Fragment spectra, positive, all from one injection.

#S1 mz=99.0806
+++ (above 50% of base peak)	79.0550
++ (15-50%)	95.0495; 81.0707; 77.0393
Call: Ion C6H11O+, likely [M+H]+ of C6H10O; structure open. Elutes at 7.9 min.

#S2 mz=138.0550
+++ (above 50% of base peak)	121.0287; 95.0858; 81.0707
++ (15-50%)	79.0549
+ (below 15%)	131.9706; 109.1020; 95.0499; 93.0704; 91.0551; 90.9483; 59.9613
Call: Composition C7H8NO2+; not identified further. Much of the strong signal is not assigned to this ion. Elutes at 7.8 min.

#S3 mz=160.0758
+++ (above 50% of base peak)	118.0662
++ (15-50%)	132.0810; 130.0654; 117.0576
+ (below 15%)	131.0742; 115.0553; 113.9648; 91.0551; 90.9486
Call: [M+H]+ of C10H9NO; probably Indole-3-acetaldehyde, O=CCc1c[nH]c2ccccc12 or a near isomer. Elutes at 8.2 min.
Peaks: 91.0551: C7H7+ | 115.0553: C9H7+ | 117.0576: C8H7N+• | 118.0662: C8H8N+ | 130.0654: C9H8N+ | 131.0742: C9H9N+• | 132.0810: C9H10N+
Ranked candidates for C10H9NO [M+H]+: Indole-3-acetaldehyde, O=CCc1c[nH]c2ccccc12 (19%) | none of these (81%)

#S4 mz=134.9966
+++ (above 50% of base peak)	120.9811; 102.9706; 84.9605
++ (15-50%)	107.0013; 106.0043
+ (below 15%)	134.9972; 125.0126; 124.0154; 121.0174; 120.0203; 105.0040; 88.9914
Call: Probably not a sample metabolite as such: calcium adduct ion, CaC2H7O4+. Elutes at 7.8 min.

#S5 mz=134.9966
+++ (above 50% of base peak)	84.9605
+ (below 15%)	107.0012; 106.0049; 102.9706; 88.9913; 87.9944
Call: Probably not a sample metabolite as such: calcium adduct ion, CaC2H7O4+. Elutes at 8.0 min.

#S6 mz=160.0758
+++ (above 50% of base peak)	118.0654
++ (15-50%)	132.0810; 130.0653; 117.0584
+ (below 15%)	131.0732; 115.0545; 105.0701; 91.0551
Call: [M+H]+ of C10H9NO; probably Indole-3-acetaldehyde, O=CCc1c[nH]c2ccccc12 or a near isomer. Likely class: Indoles and derivatives. Elutes at 8.1 min.
Peaks: 91.0551: C7H7+ | 105.0701: C8H9+ | 115.0545: C9H7+ | 117.0584: C8H7N+• | 118.0654: C8H8N+ | 130.0653: C9H8N+ | 131.0732: C9H9N+• | 132.0810: C9H10N+
Ranked candidates for C10H9NO [M+H]+: Indole-3-acetaldehyde, O=CCc1c[nH]c2ccccc12 (19%) | none of these (81%)

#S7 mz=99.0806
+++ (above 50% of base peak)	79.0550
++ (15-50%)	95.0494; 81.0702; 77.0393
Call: Ion C6H11O+, likely [M+H]+ of C6H10O; structure open. Elutes at 8.1 min.

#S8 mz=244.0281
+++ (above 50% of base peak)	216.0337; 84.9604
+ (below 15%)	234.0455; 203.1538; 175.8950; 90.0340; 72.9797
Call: Losses from the precursor: CO to 216.0337. Small ions: 90.0340 C6H4N+. No confident formula. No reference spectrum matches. Elutes at 8.1 min.

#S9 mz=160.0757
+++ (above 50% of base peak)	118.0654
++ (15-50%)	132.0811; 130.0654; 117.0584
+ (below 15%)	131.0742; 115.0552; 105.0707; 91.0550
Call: [M+H]+ of C10H9NO; probably Indole-3-acetaldehyde, O=CCc1c[nH]c2ccccc12 or a near isomer. Elutes at 7.9 min.
Peaks: 91.0550: C7H7+ | 105.0707: C8H9+ | 115.0552: C9H7+ | 117.0584: C8H7N+• | 118.0654: C8H8N+ | 130.0654: C9H8N+ | 132.0811: C9H10N+
Ranked candidates for C10H9NO [M+H]+: Indole-3-acetaldehyde, O=CCc1c[nH]c2ccccc12 (19%) | none of these (81%)

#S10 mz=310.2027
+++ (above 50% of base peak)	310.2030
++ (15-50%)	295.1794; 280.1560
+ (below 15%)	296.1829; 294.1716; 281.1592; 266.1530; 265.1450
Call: Ion C18H24N5+, likely [M+H]+ of C18H23N5; structure open. Elutes at 8.0 min.
Peaks: 265.1450: C16H17N4+ | 280.1560: C16H18N5+ | 294.1716: C17H20N5+ | 295.1794: C17H21N5+• | 310.2030: C18H24N5+ (precursor)

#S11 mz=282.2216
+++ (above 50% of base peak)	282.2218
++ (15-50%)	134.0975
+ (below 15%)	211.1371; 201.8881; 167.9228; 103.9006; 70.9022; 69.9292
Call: Ion C20H28N+, likely [M+H]+ of C20H27N; structure open. Elutes at 8.2 min.
Peaks: 134.0975: C9H12N+ | 211.1371: C15H17N+• | 282.2218: C20H28N+ (precursor)

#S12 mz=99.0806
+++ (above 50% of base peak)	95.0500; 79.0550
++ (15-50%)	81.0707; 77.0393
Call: Ion C6H11O+, likely [M+H]+ of C6H10O; structure open. Elutes at 7.9 min.

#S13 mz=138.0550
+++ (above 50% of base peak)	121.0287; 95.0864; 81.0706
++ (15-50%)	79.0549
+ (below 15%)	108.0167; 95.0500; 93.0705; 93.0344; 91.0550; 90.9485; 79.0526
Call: Composition C7H8NO2+; not identified further. Much of the strong signal is not assigned to this ion. Elutes at 7.9 min.

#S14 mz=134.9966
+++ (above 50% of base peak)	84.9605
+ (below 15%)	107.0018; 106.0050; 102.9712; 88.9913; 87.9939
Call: Probably not a sample metabolite as such: calcium adduct ion, CaC2H7O4+. Elutes at 8.2 min.

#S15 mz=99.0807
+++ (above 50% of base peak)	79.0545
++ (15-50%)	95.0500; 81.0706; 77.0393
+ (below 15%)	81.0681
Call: Ion C6H11O+, likely [M+H]+ of C6H10O; structure open. Elutes at 8.1 min.

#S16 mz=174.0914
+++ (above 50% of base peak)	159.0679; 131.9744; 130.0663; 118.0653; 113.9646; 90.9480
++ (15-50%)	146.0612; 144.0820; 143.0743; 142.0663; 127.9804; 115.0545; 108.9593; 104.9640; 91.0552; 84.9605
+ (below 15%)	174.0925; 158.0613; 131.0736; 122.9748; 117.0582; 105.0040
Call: Ion C11H12NO+, likely [M+H]+ of C11H11NO; structure open. Elutes at 8.1 min.
Peaks: 91.0552: C7H7+ | 115.0545: C9H7+ | 118.0653: C8H8N+ | 130.0663: C9H8N+ | 142.0663: C10H8N+ | 143.0743: C10H9N+• | 144.0820: C10H10N+ | 146.0612: C9H8NO+ | 158.0613: C10H8NO+ | 159.0679: C10H9NO+• | 174.0925: C11H12NO+ (precursor)

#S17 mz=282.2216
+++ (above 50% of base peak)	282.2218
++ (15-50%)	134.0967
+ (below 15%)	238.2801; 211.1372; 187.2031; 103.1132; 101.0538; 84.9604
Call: Composition C20H28N+; not identified further. This scan alone may not settle the call. Elutes at 8.0 min.

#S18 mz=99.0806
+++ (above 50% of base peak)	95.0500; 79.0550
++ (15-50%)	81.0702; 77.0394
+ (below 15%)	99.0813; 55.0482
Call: Ion C6H11O+, likely [M+H]+ of C6H10O; structure open. Elutes at 8.0 min.

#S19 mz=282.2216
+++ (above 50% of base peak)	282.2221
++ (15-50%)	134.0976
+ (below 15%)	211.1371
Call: Ion C20H28N+, likely [M+H]+ of C20H27N; structure open. This scan alone may not settle the call. Elutes at 8.1 min.
Peaks: 134.0976: C9H12N+ | 211.1371: C15H17N+• | 282.2221: C20H28N+ (precursor)
Ranked candidates for C20H27N [M+H]+: N-phenyl-4-(2,4,4-trimethylpentan-2-yl)aniline, CC(C)(C)CC(C)(C)c1ccc(Nc2ccccc2)cc1 (18%) | none of these (82%)

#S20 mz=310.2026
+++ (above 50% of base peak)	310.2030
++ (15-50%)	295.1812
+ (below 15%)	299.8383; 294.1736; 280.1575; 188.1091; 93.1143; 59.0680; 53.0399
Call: Composition C18H24N5+; not identified further. Elutes at 8.1 min.

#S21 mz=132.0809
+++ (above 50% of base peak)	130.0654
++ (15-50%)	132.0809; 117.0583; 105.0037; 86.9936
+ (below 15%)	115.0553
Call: Composition C9H10N+; not identified further. May be an in-source fragment. Elutes at 8.0 min.

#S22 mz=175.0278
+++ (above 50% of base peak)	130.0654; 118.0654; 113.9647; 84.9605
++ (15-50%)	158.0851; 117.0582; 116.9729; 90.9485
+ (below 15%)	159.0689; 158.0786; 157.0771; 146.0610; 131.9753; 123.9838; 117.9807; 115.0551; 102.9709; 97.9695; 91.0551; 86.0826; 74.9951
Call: Reads as inorganic or metal-containing ion. Elutes at 8.2 min.

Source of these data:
MS platform: Thermo Fusion
Run type: standard
Material: metabolite standards
Study: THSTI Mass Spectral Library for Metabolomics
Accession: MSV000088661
